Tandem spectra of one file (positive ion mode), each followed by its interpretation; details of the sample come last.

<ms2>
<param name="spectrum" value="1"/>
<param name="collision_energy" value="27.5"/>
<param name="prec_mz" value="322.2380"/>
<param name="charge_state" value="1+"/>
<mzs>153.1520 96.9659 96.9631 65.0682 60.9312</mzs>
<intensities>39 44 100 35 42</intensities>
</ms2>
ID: Tentative composition C19H32NO3+. Some main peaks are unassigned, so the spectrum may be mixed. Elutes at 92 s.

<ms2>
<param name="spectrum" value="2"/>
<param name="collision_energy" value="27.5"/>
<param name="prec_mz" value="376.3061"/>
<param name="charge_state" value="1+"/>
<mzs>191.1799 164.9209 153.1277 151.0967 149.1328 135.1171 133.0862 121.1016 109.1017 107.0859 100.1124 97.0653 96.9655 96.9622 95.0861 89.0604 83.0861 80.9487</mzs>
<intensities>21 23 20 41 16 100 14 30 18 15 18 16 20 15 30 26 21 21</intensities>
<ann>"C14H23+" "" "C10H17O+" "C6H15O4+" "C11H17+" "" "" "" "C8H13+" "C8H11+" "" "C6H9O+" "" "" "C7H11+" "" "C6H11+" ""</ann>
</ms2>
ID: Tentative composition C20H42NO5+. Confidence 0.67. Elutes at 91 s.

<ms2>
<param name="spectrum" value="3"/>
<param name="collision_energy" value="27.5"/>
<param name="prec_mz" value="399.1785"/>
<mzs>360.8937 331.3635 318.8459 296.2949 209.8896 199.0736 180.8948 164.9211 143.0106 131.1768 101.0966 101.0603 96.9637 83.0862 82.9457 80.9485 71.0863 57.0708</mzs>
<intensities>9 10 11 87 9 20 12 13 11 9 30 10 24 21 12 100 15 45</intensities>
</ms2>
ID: The ion is C18H32KO7+. This ion alone may not settle the call. Some main peaks are unassigned, so the spectrum may be mixed. Elutes at 91 s.

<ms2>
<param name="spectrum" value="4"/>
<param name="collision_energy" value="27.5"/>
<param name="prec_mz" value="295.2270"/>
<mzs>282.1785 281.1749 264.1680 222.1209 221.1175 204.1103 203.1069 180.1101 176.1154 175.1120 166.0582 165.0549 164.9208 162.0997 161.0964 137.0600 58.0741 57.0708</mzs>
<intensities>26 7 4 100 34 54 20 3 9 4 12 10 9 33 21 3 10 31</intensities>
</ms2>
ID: The ion is C18H31O3+. A better scan would help confirm this. Some main peaks are unassigned, so the spectrum may be mixed. The spectrum may be mixed. Elutes at 93 s.

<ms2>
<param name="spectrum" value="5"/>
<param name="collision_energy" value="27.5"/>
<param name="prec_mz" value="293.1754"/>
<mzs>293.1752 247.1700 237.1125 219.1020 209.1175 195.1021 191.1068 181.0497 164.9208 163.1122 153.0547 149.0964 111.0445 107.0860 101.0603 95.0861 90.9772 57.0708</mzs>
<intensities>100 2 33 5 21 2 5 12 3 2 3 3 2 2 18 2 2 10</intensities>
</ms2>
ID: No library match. Formula: undetermined. Mass differences fit C4H8 to 237.1125. By mass alone: 163.1122 C11H15O+, 149.0964 C10H13O+, 111.0445 C6H7O2+, 107.0860 C8H11+, 101.0603 C5H9O2+, 95.0861 C7H11+. The spectrum may be mixed. Elutes at 91 s.

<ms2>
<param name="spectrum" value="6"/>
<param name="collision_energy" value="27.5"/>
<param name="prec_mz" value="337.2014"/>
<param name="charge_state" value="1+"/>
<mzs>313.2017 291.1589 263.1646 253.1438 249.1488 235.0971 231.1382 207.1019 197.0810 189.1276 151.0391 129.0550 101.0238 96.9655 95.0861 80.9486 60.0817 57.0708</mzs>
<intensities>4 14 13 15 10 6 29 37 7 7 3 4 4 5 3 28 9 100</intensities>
<ann>"" "" "C16H23O3+ (loss of C3H6O2)" "C14H21O4+ (loss of C5H8O)" "C15H21O3+ (loss of C4H8O2)" "C13H15O4+" "C15H19O2+" "C12H15O3+" "C10H13O4+" "C13H17O+" "" "" "C4H5O3+" "" "" "" "" "C4H9+"</ann>
</ms2>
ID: Tentative composition C19H29O5+. Confidence 0.64. Elutes at 93 s.

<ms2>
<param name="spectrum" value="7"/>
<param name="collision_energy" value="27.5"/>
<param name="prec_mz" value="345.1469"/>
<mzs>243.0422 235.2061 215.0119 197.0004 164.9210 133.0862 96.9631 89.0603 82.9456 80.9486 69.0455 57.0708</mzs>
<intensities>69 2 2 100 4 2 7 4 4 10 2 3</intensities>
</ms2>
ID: The ion is C21H22NaO3+. This ion alone may not settle the call. Some main peaks are unassigned, so the spectrum may be mixed. Elutes at 93 s.

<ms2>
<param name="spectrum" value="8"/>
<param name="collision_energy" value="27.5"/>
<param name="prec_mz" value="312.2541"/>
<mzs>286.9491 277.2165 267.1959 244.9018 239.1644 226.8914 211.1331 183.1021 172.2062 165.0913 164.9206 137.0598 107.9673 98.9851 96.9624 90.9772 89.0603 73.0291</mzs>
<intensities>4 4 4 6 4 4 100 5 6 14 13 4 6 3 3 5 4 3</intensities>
<ann>"" "" "C16H27O3+ (loss of C2H7N)" "" "" "" "C12H19O3+" "C10H15O3+" "C11H26N+" "C10H13O2+" "" "" "" "" "" "" "" ""</ann>
</ms2>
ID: Ion C18H34NO3+, likely [M+NH4]+ of C18H30O3; structure open. Confidence 0.78. The spectrum may be mixed. Elutes at 94 s.

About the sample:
Organism or sample type: Homo sapiens
Instrument: Thermo Q Exactive Orbitrap
Preparation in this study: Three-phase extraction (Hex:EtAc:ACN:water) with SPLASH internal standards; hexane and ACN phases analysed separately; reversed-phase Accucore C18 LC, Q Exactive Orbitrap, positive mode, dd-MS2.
Extract: hexane phase (neutral lipids)
Material: adipose tissue
Clinical group: healthy
This injection: extraction phase: HEX; chromatography: Reversed phase; Thermo Accucore C18 (150 x 2.1mm,2.6um)
Dataset: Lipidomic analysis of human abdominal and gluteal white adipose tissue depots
